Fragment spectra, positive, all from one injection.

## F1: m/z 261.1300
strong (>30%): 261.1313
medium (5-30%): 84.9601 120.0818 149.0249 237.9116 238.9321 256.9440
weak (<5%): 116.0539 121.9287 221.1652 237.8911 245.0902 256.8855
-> Likely inorganic or metal-containing ion. (p = 0.80). tR 109 s.

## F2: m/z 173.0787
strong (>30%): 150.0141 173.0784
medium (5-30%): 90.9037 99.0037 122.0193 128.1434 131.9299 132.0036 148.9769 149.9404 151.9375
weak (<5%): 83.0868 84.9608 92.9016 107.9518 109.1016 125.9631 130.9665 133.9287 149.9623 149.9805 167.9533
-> Best ion formula, uncertain: C6H14NaO4+. The call may need more than this one scan. Some main peaks are unassigned, so the spectrum may be mixed. tR 108 s.

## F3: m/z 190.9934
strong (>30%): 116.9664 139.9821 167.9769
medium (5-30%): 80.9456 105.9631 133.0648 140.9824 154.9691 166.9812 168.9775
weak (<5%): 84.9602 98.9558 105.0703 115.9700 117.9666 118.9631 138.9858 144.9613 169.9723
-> Likely inorganic or metal-containing ion. (p = 0.80). tR 112 s.

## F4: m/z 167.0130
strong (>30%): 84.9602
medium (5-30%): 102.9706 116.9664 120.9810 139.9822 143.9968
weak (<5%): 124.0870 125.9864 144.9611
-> Likely inorganic or metal-containing ion. (p = 0.80). tR 126 s.

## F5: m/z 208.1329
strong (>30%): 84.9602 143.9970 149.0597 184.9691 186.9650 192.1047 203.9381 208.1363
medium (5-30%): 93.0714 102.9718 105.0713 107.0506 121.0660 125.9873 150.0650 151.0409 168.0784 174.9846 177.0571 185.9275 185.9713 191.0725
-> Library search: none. Formula: undetermined. Precursor loses C3H9N to 149.0597. Fragments with one fitting formula: 121.0660 C8H9O+. tR 113 s.

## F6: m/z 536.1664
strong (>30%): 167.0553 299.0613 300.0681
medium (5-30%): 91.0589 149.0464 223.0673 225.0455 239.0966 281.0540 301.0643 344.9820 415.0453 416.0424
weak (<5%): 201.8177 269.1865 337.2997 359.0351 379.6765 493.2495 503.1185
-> Likely siloxane background ion. (p = 0.95). tR 117 s.

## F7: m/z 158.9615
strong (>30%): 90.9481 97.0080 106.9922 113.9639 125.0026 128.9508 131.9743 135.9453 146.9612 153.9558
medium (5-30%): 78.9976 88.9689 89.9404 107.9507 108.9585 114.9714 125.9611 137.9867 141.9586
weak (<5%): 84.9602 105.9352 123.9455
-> Likely inorganic or metal-containing ion. (p = 0.80). tR 123 s.

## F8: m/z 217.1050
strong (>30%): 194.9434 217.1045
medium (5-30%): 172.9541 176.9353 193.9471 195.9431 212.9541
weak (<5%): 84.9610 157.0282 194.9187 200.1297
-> Likely inorganic or metal-containing ion. (p = 0.80). tR 114 s.

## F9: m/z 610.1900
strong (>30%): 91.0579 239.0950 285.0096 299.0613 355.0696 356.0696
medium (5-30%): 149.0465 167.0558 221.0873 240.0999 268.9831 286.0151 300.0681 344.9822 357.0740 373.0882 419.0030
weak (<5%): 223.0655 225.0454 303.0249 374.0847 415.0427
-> Likely siloxane background ion. (p = 0.95). tR 103 s.

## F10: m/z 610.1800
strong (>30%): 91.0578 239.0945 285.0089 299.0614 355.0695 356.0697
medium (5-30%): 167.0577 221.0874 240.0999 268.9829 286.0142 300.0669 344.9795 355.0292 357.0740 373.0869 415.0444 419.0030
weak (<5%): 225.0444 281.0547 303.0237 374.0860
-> Likely siloxane background ion. (p = 0.95). tR 108 s.

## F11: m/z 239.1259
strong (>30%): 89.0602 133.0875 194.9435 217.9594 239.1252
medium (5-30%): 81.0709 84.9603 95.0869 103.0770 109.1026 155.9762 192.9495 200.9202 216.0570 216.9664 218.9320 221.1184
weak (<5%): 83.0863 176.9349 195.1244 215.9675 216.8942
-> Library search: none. Formula: undetermined. Fragments with one fitting formula: 89.0602 C4H9O2+, 81.0709 C6H9+. tR 121 s.

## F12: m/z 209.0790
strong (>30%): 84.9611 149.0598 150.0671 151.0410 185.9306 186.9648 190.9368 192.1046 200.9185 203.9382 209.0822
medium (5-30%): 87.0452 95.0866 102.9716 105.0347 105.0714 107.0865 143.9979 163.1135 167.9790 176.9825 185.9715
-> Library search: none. Formula: undetermined. Fragments with one fitting formula: 107.0865 C8H11+, 95.0866 C7H11+, 87.0452 C4H7O2+. tR 124 s.

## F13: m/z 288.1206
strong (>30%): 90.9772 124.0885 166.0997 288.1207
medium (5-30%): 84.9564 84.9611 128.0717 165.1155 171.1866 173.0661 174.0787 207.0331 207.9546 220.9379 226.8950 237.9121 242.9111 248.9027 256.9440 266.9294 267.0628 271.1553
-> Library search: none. Formula: undetermined. Fragments with one fitting formula: 128.0717 C6H10NO2+. tR 126 s.

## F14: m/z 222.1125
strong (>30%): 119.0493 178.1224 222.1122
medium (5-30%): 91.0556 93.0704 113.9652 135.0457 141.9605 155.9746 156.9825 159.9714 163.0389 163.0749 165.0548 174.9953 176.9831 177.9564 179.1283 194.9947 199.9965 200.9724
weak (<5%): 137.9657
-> The ion is C12H16NO3+. tR 124 s.

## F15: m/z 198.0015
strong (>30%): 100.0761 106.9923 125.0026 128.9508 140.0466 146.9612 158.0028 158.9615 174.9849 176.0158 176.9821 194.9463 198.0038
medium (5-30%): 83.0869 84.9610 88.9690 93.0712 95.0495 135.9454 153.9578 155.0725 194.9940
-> Reads as calcium adduct ion (CaC7H10O2S+). (p = 0.71). tR 114 s.

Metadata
Instrument: Q Exactive
Study design: Skin swabs from the left hip of two human corpses were collected at multiple time points during a forensic decomposition study. The design follows days since placement and the transition before and after body rupture.
Sample metadata: run type: blank
Dataset: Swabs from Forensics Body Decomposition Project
